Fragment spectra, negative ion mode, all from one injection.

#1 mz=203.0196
+++ (over 33%): [69.035 [C4H5O-] / 71.014 [C3H3O2-] / 97.029 [C5H5O2-] / 203.020 [C7H7O7- (precursor)]]
++ (8 to 33%): [72.993 [C2HO3-] / 79.019 [C5H3O-] / 85.030 [C4H5O2-] / 87.009 [C3H3O3-] / 95.014 [C5H3O2-] / 115.004 [C4H3O4- (loss of C3H4O3)] / 129.019 [C5H5O4- (loss of C2H2O3)] / 141.019 [C6H5O4- (loss of CH2O3)]]
+ (up to 8%): [57.035 [C3H5O-] / 75.009 [C2H3O3-]]
Interpretation: Tentatively Daucic acid, O=C(O)C1=CC(O)C(O)C(C(=O)O)O1 (C7H8O7, [M-H]-). Energy setting: 27.5.
Chance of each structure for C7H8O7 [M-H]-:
  Daucic acid, O=C(O)C1=CC(O)C(O)C(C(=O)O)O1: 0.62
  O=C(O)CC(O)C1OC(=O)C(O)=C1O: 0.04
  none of these: 0.34

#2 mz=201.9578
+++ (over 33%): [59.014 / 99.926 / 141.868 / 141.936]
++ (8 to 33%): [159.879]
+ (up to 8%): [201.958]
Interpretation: Reads as inorganic or metal-containing ion. Energy setting: 27.5.

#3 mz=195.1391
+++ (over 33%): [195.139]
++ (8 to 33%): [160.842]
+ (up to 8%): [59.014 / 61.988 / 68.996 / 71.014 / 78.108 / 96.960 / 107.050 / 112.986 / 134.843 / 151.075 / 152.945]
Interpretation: Ion formula C12H19O2-; adduct and structure open. Energy setting: 27.5.

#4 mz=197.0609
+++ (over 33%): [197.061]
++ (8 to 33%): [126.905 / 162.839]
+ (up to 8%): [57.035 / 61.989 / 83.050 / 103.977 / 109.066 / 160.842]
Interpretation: Fragments with one fitting formula: 57.035 C3H5O-. No formula scored well. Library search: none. Energy setting: 27.5.

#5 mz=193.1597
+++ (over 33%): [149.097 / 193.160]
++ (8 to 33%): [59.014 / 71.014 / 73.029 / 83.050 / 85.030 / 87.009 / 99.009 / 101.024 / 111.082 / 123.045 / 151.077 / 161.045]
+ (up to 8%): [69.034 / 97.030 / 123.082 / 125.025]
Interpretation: Best ion formula, uncertain: C13H21O-. Energy setting: 27.5.

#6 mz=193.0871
+++ (over 33%): [135.045 [C8H7O2- (loss of C3H6O)] / 163.040 [C9H7O3- (loss of C2H6)] / 178.064 [C10H10O3-•]]
+ (up to 8%): [59.014 [C2H3O2-] / 73.030 [C3H5O2-] / 101.025 [C4H5O3- (loss of C7H8)] / 161.046 / 193.087 [C11H13O3- (precursor)]]
Interpretation: Tentatively Methoxyeugenol, C=CCc1cc(OC)c(O)c(OC)c1 (C11H14O3, [M-H]-). Energy setting: 27.5.
Chance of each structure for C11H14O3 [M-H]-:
  Methoxyeugenol, C=CCc1cc(OC)c(O)c(OC)c1: 0.57
  none of these: 0.43

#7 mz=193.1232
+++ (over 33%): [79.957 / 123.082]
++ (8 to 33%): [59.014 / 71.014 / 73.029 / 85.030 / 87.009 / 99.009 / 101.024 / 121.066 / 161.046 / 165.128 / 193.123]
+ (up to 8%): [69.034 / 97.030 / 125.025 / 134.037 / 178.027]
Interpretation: Best ion formula, uncertain: C12H17O2-. Energy setting: 27.5.

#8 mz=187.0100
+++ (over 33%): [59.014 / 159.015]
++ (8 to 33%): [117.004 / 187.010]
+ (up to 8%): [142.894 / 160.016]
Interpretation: Losses from the precursor: CO to 159.015. No formula scored well. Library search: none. Energy setting: 27.5.

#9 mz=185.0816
+++ (over 33%): [113.061 [C6H9O2- (loss of C3H4O2)] / 123.082 [C8H11O- (loss of CH2O3)] / 141.092 [C8H13O2- (loss of CO2)] / 185.081 [C9H13O4- (precursor)]]
++ (8 to 33%): [71.014 [C3H3O2-] / 101.061 [C5H9O2- (loss of C4H4O2)] / 183.102]
+ (up to 8%): [92.100 / 97.066 [C6H9O- (loss of C3H4O3)] / 155.108]
Interpretation: Best ion formula, uncertain: C9H13O4-. Energy setting: 27.5.

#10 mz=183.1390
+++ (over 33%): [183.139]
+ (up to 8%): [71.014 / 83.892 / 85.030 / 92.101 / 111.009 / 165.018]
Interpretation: Ion formula C11H19O2-; adduct and structure open. Energy setting: 27.5.

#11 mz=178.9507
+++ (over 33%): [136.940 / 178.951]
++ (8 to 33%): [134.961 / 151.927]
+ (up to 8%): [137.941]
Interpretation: Reads as inorganic or metal-containing ion. Energy setting: 27.5.

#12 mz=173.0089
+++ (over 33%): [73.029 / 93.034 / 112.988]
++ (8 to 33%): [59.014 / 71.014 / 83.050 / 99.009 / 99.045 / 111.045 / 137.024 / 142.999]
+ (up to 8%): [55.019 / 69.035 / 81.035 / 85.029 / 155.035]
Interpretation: Ion formula C6H5O6-; adduct and structure open. Energy setting: 27.5.

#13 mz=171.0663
+++ (over 33%): [127.077 [C7H11O2- (loss of CO2)]]
++ (8 to 33%): [171.066 [C8H11O4- (precursor)]]
Interpretation: Ion C8H11O4-, likely [M-H]- of C8H12O4; structure open. Energy setting: 27.5.

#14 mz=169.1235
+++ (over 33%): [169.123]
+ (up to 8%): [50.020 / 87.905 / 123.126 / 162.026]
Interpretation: Ion formula C10H17O2-; adduct and structure open. Energy setting: 27.5.

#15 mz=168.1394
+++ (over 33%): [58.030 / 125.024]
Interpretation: Fragments with one fitting formula: 58.030 C2H4NO-. No formula scored well. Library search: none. Energy setting: 27.5.

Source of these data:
Organism listed for the study: Illicium henryi
MS platform: Q Exactive
Data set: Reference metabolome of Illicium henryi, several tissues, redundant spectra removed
